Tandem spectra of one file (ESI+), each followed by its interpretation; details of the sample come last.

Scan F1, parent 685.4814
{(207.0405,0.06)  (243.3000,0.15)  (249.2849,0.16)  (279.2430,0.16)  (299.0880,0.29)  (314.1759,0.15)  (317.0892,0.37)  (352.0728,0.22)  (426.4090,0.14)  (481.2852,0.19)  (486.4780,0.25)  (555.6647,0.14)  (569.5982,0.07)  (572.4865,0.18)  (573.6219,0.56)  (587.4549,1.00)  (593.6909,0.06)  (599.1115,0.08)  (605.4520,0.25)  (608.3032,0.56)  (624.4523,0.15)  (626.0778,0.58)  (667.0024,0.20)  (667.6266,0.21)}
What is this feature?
Best ion formula, uncertain: C38H70O8P+. A better scan would help confirm this. Some main peaks are unassigned, so the spectrum may be mixed. Eluted at 2731 s. CE 35.

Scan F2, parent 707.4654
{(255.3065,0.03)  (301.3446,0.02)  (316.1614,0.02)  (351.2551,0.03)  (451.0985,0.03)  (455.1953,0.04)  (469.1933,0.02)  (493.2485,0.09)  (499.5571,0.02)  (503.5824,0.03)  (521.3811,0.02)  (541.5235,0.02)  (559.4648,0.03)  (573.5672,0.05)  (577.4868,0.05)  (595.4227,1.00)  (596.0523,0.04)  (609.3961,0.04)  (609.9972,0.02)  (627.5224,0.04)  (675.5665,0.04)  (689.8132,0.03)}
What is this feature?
Best ion formula, uncertain: C38H69NaO8P+. Another ion of the same compound would help confirm this. Eluted at 2731 s. CE 35.

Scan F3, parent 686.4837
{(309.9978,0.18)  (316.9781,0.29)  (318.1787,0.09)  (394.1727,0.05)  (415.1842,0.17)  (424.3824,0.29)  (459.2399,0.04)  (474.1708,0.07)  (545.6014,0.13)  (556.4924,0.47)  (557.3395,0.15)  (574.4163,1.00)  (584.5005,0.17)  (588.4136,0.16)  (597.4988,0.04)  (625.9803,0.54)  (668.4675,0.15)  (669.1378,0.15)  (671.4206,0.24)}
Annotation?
Best ion formula, uncertain: C38H70O8P+. What was isolated is the M+1 isotope of that ion. Eluted at 2732 s. CE 35.

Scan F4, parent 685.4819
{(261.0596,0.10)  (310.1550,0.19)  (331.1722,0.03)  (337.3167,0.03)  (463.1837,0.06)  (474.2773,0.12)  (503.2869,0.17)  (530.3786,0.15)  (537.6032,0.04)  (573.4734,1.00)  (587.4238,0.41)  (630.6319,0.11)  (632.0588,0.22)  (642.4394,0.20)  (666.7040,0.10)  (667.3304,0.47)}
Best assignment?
Best ion formula, uncertain: C38H70O8P+. A better scan would help confirm this. Eluted at 2774 s. CE 35.

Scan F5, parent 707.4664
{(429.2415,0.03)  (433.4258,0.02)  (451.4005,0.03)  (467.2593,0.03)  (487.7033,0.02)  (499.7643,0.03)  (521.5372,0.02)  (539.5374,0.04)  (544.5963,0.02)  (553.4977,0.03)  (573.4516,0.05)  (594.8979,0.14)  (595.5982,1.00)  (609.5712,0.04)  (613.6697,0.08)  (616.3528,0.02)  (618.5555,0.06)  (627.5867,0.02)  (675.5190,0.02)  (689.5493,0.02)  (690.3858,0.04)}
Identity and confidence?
Best ion formula, uncertain: C38H69NaO8P+. Another ion of the same compound would help confirm this. Some main peaks are unassigned, so the spectrum may be mixed. Eluted at 2775 s. CE 35.

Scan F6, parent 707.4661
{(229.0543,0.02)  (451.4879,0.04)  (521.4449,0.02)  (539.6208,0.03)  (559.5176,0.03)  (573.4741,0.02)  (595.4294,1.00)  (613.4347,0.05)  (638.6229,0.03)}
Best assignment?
Tentatively the lipid PA 35:3 (C38H69O8P, [M+Na]+). Another ion of the same compound would help confirm this. Confidence 0.59. Eluted at 2777 s. CE 35.

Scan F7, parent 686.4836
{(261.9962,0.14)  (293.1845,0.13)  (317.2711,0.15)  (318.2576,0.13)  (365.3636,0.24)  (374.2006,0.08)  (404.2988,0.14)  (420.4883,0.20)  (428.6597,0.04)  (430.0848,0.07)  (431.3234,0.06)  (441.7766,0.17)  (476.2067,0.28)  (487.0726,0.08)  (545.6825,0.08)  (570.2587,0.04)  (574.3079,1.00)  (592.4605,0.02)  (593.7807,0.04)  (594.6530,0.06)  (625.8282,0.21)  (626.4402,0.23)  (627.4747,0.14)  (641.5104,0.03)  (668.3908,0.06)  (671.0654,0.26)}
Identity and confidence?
Best ion formula, uncertain: C38H70O8P+. What was isolated is the M+1 isotope of that ion. Eluted at 2777 s. CE 35.

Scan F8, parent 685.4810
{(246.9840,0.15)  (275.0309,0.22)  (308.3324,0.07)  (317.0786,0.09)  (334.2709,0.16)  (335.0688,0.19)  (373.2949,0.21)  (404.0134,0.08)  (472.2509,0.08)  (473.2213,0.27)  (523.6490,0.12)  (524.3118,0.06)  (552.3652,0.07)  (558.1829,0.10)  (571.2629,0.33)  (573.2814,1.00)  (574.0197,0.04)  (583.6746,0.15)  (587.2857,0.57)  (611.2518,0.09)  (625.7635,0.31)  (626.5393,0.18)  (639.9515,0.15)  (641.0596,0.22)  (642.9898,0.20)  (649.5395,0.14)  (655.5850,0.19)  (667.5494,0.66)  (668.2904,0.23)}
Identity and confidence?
Best ion formula, uncertain: C38H70O8P+. A better scan would help confirm this. Some main peaks are unassigned, so the spectrum may be mixed. Eluted at 2778 s. CE 35.

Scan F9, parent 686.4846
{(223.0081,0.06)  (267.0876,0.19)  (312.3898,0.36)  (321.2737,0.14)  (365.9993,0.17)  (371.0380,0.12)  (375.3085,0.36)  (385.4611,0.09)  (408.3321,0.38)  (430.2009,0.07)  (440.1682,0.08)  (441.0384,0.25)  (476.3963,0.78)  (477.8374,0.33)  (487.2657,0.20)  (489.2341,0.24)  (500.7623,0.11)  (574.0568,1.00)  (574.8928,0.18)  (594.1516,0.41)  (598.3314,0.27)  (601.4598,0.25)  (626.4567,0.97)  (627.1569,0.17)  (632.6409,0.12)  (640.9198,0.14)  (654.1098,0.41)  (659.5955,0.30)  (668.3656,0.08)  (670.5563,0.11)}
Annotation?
Best ion formula, uncertain: C38H70O8P+. What was isolated is the M+1 isotope of that ion. Eluted at 2779 s. CE 35.

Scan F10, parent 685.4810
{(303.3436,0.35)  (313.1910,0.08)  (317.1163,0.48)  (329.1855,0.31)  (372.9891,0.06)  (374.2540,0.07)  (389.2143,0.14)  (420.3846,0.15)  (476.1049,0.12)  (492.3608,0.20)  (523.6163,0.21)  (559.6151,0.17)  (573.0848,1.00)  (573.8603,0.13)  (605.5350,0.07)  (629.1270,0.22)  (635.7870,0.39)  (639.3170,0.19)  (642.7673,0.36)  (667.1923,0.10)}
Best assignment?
Best ion formula, uncertain: C38H70O8P+. A better scan would help confirm this. Some main peaks are unassigned, so the spectrum may be mixed. Eluted at 2780 s. CE 35.

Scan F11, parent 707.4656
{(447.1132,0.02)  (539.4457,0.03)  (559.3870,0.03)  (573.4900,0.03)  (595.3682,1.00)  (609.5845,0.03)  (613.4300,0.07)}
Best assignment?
Tentatively the lipid PA 35:3 (C38H69O8P, [M+Na]+). Another ion of the same compound would help confirm this. Confidence 0.64. Eluted at 2781 s. CE 35.
Peak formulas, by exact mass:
- m/z 595.3682 C31H57NaO7P+
- m/z 613.4300 C36H63NaO4P+ (C2H6O4 lost)

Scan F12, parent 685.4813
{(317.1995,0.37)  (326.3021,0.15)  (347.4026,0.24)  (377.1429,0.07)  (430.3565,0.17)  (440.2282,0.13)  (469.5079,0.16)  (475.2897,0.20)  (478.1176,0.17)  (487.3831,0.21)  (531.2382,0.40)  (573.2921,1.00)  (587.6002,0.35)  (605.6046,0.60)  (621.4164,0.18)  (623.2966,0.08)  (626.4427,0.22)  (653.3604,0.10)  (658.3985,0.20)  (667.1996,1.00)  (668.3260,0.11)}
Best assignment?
Best ion formula, uncertain: C38H70O8P+. A better scan would help confirm this. Some main peaks are unassigned, so the spectrum may be mixed. Eluted at 2782 s. CE 35.

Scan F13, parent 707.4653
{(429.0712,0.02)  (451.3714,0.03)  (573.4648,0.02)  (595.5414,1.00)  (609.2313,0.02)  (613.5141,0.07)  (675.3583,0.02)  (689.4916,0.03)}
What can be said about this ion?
Best ion formula, uncertain: C38H69NaO8P+. Another ion of the same compound would help confirm this. Some main peaks are unassigned, so the spectrum may be mixed. Eluted at 2783 s. CE 35.

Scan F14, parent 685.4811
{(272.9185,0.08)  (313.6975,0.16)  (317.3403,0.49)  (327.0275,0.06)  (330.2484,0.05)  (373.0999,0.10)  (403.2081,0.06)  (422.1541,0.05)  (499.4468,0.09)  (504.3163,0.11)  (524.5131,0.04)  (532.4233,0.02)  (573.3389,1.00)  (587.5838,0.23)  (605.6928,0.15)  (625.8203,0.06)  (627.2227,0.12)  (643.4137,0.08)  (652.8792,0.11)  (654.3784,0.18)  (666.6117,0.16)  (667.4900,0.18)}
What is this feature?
Best ion formula, uncertain: C38H70O8P+. A better scan would help confirm this. Some main peaks are unassigned, so the spectrum may be mixed. Eluted at 2784 s. CE 35.

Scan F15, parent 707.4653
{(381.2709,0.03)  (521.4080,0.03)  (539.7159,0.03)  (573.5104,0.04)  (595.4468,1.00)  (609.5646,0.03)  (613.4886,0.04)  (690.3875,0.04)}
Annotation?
Tentatively the lipid PA 35:3 (C38H69O8P, [M+Na]+). Another ion of the same compound would help confirm this. Confidence 0.67. Eluted at 2785 s. CE 35.

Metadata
Source given for the study: Brassica oleracea var. capitata
MS platform: LTQ-FT (Thermo Fisher Scientific)
This injection: organism: Brassica oleracea var. capitata; tissue: leaf; cultivar: Hatukoi
Title: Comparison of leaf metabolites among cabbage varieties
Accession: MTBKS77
